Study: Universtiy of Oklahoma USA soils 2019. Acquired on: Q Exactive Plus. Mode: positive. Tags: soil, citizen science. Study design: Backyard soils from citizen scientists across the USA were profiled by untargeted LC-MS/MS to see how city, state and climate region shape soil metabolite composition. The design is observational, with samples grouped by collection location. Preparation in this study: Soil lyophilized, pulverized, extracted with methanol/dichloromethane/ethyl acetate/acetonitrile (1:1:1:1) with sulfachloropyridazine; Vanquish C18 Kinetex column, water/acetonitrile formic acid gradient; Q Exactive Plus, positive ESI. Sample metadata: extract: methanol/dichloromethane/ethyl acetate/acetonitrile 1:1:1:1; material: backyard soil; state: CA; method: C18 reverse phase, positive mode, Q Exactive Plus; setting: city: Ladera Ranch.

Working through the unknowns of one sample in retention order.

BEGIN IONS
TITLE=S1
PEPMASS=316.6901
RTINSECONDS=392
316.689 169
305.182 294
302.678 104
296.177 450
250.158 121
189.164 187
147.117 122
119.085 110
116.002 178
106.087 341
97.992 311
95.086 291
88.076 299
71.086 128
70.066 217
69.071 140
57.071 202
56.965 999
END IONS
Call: By mass alone: 106.087 C4H12NO2+, 95.086 C7H11+, 88.076 C4H10NO+, 71.086 C5H11+, 70.066 C4H8N+, 69.071 C5H9+, 57.071 C4H9+. Commonly read as 70.066 (proline immonium), though other structures fit.

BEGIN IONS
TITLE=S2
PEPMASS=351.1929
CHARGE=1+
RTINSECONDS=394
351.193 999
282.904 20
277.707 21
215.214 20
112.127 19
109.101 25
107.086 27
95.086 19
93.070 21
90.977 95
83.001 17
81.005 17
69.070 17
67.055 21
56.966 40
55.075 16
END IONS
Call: Tentative composition C21H28NaO3+. This ion alone may not settle the call.

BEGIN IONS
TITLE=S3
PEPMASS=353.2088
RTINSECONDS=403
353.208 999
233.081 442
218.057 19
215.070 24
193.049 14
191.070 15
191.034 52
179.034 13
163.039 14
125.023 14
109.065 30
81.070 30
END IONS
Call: Tentative composition C21H30NaO3+. This ion alone may not settle the call.

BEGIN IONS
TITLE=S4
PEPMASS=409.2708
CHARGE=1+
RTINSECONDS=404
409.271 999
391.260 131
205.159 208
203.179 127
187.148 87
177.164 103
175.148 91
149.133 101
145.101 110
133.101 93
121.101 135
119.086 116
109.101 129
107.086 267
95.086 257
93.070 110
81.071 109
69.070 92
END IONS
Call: Mass differences fit H2O to 391.260. By mass alone: 149.133 C11H17+, 145.101 C11H13+, 133.101 C10H13+, 121.101 C9H13+, 119.086 C9H11+, 109.101 C8H13+, 107.086 C8H11+, 95.086 C7H11+, 93.070 C7H9+, 81.071 C6H9+, 69.070 C5H9+. Candidate ion formulas, none certain: C20H42O6P+, score 0.46; C22H37N2O5+, score 0.32.

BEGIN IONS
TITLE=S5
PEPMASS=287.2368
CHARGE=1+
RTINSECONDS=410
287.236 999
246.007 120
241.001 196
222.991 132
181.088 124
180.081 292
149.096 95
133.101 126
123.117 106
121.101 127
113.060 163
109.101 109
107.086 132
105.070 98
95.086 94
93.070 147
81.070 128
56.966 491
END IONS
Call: The ion is C20H31O+.

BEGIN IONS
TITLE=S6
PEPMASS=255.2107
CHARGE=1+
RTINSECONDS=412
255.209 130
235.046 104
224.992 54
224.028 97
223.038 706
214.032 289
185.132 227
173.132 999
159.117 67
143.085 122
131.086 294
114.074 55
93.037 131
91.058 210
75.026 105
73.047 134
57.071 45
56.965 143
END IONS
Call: Tentative composition C19H27+. Some main peaks are unassigned, so the spectrum may be mixed.

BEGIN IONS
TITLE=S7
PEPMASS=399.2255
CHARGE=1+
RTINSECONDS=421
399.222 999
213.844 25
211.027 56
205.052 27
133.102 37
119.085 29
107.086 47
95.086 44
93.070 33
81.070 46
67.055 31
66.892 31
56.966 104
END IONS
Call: By mass alone: 133.102 C10H13+, 119.085 C9H11+, 107.086 C8H11+, 95.086 C7H11+, 93.070 C7H9+, 81.070 C6H9+, 67.055 C5H7+.

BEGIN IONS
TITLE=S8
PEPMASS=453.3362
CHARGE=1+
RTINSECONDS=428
453.337 999 C30H45O3+ (precursor)
435.326 189 C30H43O2+
311.236 318
187.148 130 C14H19+
173.132 216 C13H17+
161.132 128 C12H17+
159.117 196 C12H15+
145.101 205 C11H13+
135.117 141 C10H15+
133.101 167 C10H13+
121.101 217 C9H13+
119.086 250 C9H11+
109.101 164 C8H13+
107.086 271 C8H11+
105.070 169 C8H9+
95.086 314 C7H11+
93.070 177 C7H9+
81.070 146 C6H9+
END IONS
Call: The ion is C30H45O3+.

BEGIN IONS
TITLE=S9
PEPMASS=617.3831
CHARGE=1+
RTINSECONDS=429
435.324 319
213.164 134 C16H21+
203.180 113 C15H23+
201.163 160 C15H21+
165.055 271 C9H9O3+
147.044 999 C9H7O2+
145.101 130 C11H13+
135.117 109 C10H15+
133.101 153 C10H13+
121.102 112 C9H13+
119.086 185 C9H11+
119.049 250 C8H7O+
107.086 175 C8H11+
105.070 115 C8H9+
95.086 179 C7H11+
93.070 116 C7H9+
91.054 171 C7H7+
81.070 140 C6H9+
END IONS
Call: Ion C39H53O6+, likely [M+H]+ of C39H52O6; structure open.

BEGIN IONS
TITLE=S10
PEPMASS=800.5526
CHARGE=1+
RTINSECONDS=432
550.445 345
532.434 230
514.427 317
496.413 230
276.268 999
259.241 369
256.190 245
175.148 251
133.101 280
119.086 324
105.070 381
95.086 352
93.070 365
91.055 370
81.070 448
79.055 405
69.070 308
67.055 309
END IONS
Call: By mass alone: 133.101 C10H13+, 119.086 C9H11+, 105.070 C8H9+, 95.086 C7H11+, 93.070 C7H9+, 91.055 C7H7+, 81.070 C6H9+, 79.055 C6H7+, 69.070 C5H9+, 67.055 C5H7+. Commonly read as 91.055 (benzyl or tropylium), though other structures fit.

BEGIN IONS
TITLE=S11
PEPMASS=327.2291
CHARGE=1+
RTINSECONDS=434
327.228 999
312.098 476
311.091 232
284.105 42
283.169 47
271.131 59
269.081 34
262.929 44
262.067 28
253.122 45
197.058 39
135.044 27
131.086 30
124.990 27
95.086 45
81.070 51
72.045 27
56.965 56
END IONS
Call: By mass alone: 131.086 C10H11+, 95.086 C7H11+, 81.070 C6H9+.

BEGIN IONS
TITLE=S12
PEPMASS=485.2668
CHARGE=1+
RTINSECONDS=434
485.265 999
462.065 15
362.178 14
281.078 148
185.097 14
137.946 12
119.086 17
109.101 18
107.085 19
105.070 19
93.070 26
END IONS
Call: Candidate ion formulas, none certain: C25H42O7P+, score 0.61. The first would be C25H41O7P as [M+H]+. If C25H42O7P+: peaks explained: 281.078 C10H18O7P+, 185.097 C13H13O+, 119.086 C9H11+, 109.101 C8H13+, 107.085 C8H11+, 105.070 C8H9+, 93.070 C7H9+.

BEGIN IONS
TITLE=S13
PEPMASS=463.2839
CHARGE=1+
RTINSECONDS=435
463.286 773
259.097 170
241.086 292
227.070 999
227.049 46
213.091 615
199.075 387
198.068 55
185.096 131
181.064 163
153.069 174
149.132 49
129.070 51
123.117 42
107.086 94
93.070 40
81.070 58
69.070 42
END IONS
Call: Candidate ion formulas, none certain: C30H39O4+, score 0.83; C22H43N2O6S+, score 0.16. If C30H39O4+: assigned ions: 259.097 C15H15O4+, 241.086 C15H13O3+, 227.070 C14H11O3+, 213.091 C14H13O2+, 199.075 C13H11O2+, 185.096 C13H13O+, 181.064 C13H9O+, 153.069 C12H9+, 149.132 C11H17+, 129.070 C10H9+, 123.117 C9H15+, 107.086 C8H11+, 81.070 C6H9+, 69.070 C5H9+.

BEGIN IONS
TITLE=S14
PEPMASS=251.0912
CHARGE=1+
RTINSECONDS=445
251.091 95 C13H15O5+ (precursor)
211.023 87
209.132 20
195.116 73
195.029 999 C9H7O5+
193.013 139 C9H5O5+
81.070 23
59.050 26
END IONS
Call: Ion C13H15O5+, likely [M+H]+ of C13H14O5; structure open.
Candidates for C13H14O5 [M+H]+, with the chance of each: CC(C)=CCc1c(O)c(C=O)c(O)c(C=O)c1O (in silico): 11%; other: 89%

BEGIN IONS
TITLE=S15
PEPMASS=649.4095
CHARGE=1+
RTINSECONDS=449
437.339 249
215.179 98 C16H23+
203.179 155 C15H23+
201.164 125 C15H21+
195.065 326 C10H11O4+
189.164 177 C14H21+
177.054 999 C10H9O3+
145.028 401 C9H5O2+
133.101 160 C10H13+
121.101 114 C9H13+
119.086 164 C9H11+
117.033 140 C8H5O+
109.101 96 C8H13+
107.086 156 C8H11+
105.070 104 C8H9+
95.086 160 C7H11+
93.070 122 C7H9+
81.070 106 C6H9+
END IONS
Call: [M+H]+ of C40H56O7; a weak lead is Eucalyptolic acid, COc1cc(C=CC(=O)OC2C(O)CC3(C)C(CCC4(C)C3CC=C3C5CC(C)(C)CCC5(C(=O)O)CCC34C)C2(C)C)ccc1O or something close to it.

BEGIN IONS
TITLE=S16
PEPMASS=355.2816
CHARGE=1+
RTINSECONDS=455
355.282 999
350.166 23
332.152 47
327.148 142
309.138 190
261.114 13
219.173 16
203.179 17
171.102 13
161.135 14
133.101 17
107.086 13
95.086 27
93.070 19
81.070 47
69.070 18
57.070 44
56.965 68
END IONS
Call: Tentative composition C19H40NaO4+. This ion alone may not settle the call.

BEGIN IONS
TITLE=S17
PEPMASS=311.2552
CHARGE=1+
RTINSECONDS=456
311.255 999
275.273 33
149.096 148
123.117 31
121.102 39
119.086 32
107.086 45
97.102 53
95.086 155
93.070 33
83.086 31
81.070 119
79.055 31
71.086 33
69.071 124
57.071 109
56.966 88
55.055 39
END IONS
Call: By mass alone: 107.086 C8H11+, 97.102 C7H13+, 95.086 C7H11+, 93.070 C7H9+, 83.086 C6H11+, 81.070 C6H9+, 79.055 C6H7+, 71.086 C5H11+, 69.071 C5H9+, 55.055 C4H7+.

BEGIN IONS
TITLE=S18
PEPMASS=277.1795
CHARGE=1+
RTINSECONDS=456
277.179 999 C17H25O3+ (precursor)
235.168 457
231.174 186
213.164 42 C16H21+
179.106 78 C11H15O2+
173.132 56 C13H17+
123.081 227 C8H11O+
121.101 225 C9H13+
109.102 44 C8H13+
109.065 125 C7H9O+
107.086 63 C8H11+
105.070 68 C8H9+
95.086 79 C7H11+
93.070 80 C7H9+
81.070 77 C6H9+
79.055 39 C6H7+
59.050 40 C3H7O+
57.071 290 C4H9+
END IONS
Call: The ion is C17H25O3+.
Candidates for C17H24O3 [M+H]+, with the chance of each: 13-Keto-8(14)-Podocarpen-18-oic acid, CC1(C(=O)O)CCCC2(C)C3CCC(=O)C=C3CCC12: 7%; CC(=O)OC1CC2C(C)(C)CCCC2(C)c2occc21: 6%; other: 87%

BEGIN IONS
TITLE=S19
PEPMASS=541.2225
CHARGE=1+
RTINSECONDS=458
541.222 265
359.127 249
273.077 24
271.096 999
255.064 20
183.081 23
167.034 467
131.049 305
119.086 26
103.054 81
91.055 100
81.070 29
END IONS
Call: Candidate ion formulas, none certain: C33H33O7+, score 0.72. The first would be C33H32O7 as [M+H]+. If C33H33O7+: fragments: 359.127 C23H19O4+, 271.096 C16H15O4+, 167.034 C8H7O4+, 131.049 C9H7O+, 103.054 C8H7+, 91.055 C7H7+.

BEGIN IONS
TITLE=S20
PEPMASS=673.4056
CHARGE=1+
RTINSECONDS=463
673.406 999 C40H58NaO7+ (precursor)
655.397 29 C40H56NaO6+
563.988 21
560.371 23
497.162 23
375.211 35
373.200 80
357.204 268 C20H30NaO4+
355.188 115 C20H28NaO4+
341.211 21 C22H29O3+
339.192 310 C20H28NaO3+
337.176 23
321.182 168
260.099 21
233.949 22
145.101 24 C11H13+
81.070 22 C6H9+
78.872 19
END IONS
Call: Ion C40H58NaO7+, likely [M+Na]+ of C40H58O7; structure open.
Candidates for C40H58O7 [M+Na]+, with the chance of each: CC1=CC2OC(OOC3OC4C=C(C)CCC=C(C)CCC5OC5(C)CC(O)C4=C3C)C(C)=C2CCC2(C)OC2CCC(C)=CCC1 (in silico): 4%; CC1=CC2OC(OOC3OC4C=C(CO)CCC=C(C)CCC5OC5(C)CCC4=C3C)C(C)=C2CCC2(C)OC2CCC(C)=CCC1 (in silico): 3%; CC1=CC2OC(OOC3OC4C=C(C)CC(O)C=C(C)CCC5OC5(C)CCC4=C3C)C(C)=C2CCC2(C)OC2CCC(C)=CCC1 (in silico): 3%; other: 90%

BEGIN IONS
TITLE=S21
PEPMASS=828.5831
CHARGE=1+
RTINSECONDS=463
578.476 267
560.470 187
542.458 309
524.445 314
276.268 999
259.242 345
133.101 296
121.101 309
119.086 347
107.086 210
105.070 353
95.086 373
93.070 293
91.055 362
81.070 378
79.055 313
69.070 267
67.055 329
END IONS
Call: By mass alone: 133.101 C10H13+, 121.101 C9H13+, 119.086 C9H11+, 107.086 C8H11+, 105.070 C8H9+, 95.086 C7H11+, 93.070 C7H9+, 91.055 C7H7+, 81.070 C6H9+, 79.055 C6H7+, 69.070 C5H9+, 67.055 C5H7+. Commonly read as 91.055 (benzyl or tropylium), though other structures fit.

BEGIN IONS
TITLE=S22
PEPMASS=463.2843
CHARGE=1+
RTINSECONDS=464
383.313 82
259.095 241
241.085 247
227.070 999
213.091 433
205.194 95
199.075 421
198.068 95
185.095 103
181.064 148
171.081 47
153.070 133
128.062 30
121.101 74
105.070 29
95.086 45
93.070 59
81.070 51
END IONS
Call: By mass alone: 121.101 C9H13+, 93.070 C7H9+, 81.070 C6H9+.

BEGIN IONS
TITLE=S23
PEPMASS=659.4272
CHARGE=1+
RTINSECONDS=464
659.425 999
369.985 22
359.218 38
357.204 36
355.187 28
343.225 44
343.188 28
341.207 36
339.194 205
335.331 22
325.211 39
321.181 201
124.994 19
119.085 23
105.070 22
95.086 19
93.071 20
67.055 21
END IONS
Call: By mass alone: 119.085 C9H11+, 105.070 C8H9+, 95.086 C7H11+, 93.071 C7H9+.

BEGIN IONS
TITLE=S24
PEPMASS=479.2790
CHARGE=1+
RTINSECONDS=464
461.306 138
446.282 566
275.091 459 C15H15O5+
267.100 74
255.101 61 C16H15O3+
243.101 999
242.095 102 C15H14O3+•
241.086 544 C15H13O3+
227.106 130 C15H15O2+
215.070 510 C13H11O3+
213.091 401 C14H13O2+
185.095 59 C13H13O+
105.070 147 C8H9+
95.086 148 C7H11+
93.070 65 C7H9+
91.055 60 C7H7+
81.070 148 C6H9+
79.055 58 C6H7+
END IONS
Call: Tentative composition C30H39O5+.

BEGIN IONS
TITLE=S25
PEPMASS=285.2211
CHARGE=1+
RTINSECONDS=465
285.220 999 C20H29O+ (precursor)
267.210 254 C20H27+
267.174 223
197.133 215 C15H17+
173.132 197 C13H17+
171.116 160 C13H15+
169.101 190 C13H13+
159.117 238 C12H15+
145.101 354 C11H13+
143.085 169 C11H11+
133.101 243 C10H13+
131.085 395 C10H11+
109.101 201 C8H13+
107.086 173 C8H11+
105.070 176 C8H9+
95.086 259 C7H11+
81.070 192 C6H9+
67.055 167 C5H7+
END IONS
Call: Tentative composition C20H29O+. A better scan would help confirm this.
